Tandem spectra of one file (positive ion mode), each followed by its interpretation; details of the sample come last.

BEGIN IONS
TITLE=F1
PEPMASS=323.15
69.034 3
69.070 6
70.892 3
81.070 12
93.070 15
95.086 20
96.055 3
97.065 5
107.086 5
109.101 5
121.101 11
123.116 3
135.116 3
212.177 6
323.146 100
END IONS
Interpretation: Small ions: 123.116 C9H15+, 109.101 C8H13+, 107.086 C8H11+, 97.065 C6H9O+, 95.086 C7H11+, 93.070 C7H9+, 81.070 C6H9+, 69.070 C5H9+, 69.034 C4H5O+. No formula scored well. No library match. Observed at 2.8 min.

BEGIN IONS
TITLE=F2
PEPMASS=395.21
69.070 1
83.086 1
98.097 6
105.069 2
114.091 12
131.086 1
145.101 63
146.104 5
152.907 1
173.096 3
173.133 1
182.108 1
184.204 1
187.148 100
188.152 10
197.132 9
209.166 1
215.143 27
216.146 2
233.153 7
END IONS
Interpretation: Small ions: 145.101 C11H13+, 114.091 C6H12NO+, 98.097 C6H12N+. No formula scored well. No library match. Observed at 2.8 min.

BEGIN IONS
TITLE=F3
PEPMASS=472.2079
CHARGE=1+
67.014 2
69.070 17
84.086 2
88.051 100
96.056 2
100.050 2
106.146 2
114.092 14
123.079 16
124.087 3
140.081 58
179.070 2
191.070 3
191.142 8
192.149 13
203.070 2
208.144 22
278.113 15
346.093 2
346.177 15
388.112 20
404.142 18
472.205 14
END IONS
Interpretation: Small ions: 140.081 C6H10N3O+, 114.092 C6H12NO+, 69.070 C5H9+. No formula scored well. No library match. Observed at 2.8 min.

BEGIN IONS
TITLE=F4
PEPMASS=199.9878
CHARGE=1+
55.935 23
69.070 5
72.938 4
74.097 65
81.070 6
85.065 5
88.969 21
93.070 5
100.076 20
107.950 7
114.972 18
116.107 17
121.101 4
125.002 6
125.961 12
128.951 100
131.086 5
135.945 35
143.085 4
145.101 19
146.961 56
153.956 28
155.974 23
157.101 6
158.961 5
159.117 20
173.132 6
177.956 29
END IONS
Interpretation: Reads as iron adduct ion (FeC5H8N2O3+). Observed at 2.8 min.

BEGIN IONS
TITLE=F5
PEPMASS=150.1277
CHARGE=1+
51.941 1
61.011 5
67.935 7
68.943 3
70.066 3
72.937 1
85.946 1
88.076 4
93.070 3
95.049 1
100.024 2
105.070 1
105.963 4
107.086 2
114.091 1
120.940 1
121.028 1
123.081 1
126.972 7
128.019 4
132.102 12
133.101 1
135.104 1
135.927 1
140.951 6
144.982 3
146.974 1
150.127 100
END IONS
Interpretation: Small ions: 107.086 C8H11+, 105.070 C8H9+, 93.070 C7H9+, 70.066 C4H8N+. Possible markers: 70.066 (proline immonium). No formula scored well. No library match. Observed at 2.9 min.

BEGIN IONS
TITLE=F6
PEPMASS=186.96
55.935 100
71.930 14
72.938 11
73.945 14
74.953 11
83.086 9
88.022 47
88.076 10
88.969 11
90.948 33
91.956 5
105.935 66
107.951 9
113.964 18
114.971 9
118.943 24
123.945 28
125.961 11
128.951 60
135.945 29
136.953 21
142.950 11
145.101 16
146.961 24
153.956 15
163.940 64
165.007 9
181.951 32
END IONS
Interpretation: Likely inorganic or metal-containing ion. Observed at 2.9 min.

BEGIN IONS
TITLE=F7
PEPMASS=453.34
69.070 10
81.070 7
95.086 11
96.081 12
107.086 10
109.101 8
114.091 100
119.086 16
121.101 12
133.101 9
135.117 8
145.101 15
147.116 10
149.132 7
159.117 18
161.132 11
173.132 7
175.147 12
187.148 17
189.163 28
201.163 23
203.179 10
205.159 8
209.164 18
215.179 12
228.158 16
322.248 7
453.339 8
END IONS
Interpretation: Small ions: 159.117 C12H15+, 149.132 C11H17+, 119.086 C9H11+, 114.091 C6H12NO+, 109.101 C8H13+, 107.086 C8H11+, 96.081 C6H10N+, 95.086 C7H11+, 81.070 C6H9+, 69.070 C5H9+. No formula scored well. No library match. Observed at 2.9 min.

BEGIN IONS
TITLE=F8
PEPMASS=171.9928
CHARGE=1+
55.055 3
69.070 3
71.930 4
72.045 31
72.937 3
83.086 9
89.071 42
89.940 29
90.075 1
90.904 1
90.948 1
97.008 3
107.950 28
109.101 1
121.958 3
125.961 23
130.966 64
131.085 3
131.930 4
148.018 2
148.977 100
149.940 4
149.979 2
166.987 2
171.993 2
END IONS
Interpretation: Likely inorganic or metal-containing ion. Observed at 2.9 min.

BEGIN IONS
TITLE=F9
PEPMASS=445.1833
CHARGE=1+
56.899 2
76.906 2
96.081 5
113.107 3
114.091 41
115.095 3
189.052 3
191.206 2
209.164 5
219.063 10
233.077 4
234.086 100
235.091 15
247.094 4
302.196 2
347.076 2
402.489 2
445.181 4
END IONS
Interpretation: Small ions: 114.091 C6H12NO+. No formula scored well. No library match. Observed at 2.9 min.

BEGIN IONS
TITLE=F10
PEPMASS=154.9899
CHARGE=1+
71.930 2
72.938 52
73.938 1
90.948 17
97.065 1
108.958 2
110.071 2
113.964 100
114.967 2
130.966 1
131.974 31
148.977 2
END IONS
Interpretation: Likely inorganic or metal-containing ion. Observed at 2.9 min.

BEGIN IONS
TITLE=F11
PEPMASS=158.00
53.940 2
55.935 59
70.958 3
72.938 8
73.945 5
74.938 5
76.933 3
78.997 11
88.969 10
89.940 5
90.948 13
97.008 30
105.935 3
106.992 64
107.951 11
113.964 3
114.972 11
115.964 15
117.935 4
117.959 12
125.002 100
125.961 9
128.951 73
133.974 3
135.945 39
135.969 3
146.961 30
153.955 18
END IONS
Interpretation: Likely inorganic or metal-containing ion. Observed at 2.9 min.

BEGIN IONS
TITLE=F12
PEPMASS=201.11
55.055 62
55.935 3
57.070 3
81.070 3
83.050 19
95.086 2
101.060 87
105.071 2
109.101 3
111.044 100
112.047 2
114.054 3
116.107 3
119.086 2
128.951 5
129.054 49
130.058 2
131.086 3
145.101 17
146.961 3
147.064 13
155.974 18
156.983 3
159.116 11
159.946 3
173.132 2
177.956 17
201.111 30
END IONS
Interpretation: Possibly a dimer of the ion at 101.060. Small ions: 129.054 C6H9O3+. No formula scored well. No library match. Observed at 2.9 min.

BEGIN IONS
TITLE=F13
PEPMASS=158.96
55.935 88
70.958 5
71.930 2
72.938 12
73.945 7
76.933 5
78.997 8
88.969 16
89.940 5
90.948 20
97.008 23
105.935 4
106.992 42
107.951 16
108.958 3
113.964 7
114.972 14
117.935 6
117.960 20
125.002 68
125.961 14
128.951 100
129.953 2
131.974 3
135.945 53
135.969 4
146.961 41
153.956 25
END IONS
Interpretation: Likely inorganic or metal-containing ion. Observed at 3.0 min.

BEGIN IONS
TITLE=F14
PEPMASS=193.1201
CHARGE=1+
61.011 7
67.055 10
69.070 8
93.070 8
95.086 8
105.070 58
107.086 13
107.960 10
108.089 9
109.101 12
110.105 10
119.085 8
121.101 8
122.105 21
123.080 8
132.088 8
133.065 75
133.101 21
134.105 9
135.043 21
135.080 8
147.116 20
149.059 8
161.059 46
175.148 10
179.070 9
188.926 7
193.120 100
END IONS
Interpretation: Small ions: 147.116 C11H15+, 135.080 C9H11O+, 133.065 C9H9O+, 123.080 C8H11O+, 119.085 C9H11+, 109.101 C8H13+, 95.086 C7H11+, 69.070 C5H9+, 67.055 C5H7+. No formula scored well. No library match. Observed at 3.0 min.

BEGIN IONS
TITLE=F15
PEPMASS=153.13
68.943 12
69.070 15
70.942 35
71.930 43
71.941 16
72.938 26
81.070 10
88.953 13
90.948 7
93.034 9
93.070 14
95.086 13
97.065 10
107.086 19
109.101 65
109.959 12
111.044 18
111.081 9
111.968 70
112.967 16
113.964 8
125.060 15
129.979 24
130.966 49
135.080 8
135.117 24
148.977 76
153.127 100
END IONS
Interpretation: No formula scored well. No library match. Observed at 3.0 min.

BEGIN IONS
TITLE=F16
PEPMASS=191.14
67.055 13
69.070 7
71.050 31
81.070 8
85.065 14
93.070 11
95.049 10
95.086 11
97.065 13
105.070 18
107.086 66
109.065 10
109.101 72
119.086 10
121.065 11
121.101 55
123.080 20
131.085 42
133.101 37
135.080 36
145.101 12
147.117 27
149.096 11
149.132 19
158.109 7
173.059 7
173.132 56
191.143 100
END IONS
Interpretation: Small ions: 149.132 C11H17+, 147.117 C11H15+, 145.101 C11H13+, 131.085 C10H11+, 119.086 C9H11+, 109.101 C8H13+, 97.065 C6H9O+, 95.086 C7H11+, 85.065 C5H9O+, 81.070 C6H9+, 71.050 C4H7O+, 69.070 C5H9+, 67.055 C5H7+. No formula scored well. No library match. Observed at 3.0 min.

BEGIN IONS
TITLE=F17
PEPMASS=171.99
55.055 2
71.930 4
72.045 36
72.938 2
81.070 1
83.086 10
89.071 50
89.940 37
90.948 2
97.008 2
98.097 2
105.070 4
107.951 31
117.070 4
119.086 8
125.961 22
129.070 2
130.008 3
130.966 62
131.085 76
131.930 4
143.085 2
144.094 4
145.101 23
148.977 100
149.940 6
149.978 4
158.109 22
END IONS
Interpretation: Likely inorganic or metal-containing ion. Observed at 3.0 min.

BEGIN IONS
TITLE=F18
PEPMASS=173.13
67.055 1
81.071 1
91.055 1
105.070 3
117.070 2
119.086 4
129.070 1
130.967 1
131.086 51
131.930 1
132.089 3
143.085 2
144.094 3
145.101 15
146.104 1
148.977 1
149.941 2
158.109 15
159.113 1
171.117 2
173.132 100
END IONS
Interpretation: No formula scored well. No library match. Observed at 3.0 min.

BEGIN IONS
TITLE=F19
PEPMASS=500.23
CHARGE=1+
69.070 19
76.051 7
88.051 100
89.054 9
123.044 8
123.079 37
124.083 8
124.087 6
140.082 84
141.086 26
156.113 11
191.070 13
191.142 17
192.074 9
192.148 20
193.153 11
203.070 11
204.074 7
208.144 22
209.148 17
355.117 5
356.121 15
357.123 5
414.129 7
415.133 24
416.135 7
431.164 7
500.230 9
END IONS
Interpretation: Small ions: 156.113 C7H14N3O+, 140.082 C6H10N3O+, 124.087 C6H10N3+, 123.044 C7H7O2+, 69.070 C5H9+. No formula scored well. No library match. Observed at 3.0 min.

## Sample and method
Organism: Euphorbiaceae
Mass spectrometer: Q-Exactive Plus
Preparation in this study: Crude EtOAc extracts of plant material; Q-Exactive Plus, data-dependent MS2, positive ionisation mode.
Method: Q-Exactive Plus, ddMS2, positive mode
Extract: ethyl acetate
Setting: New Caledonia
Material: plant crude extract
Project: New Caledonian Euphorbiaceae part1
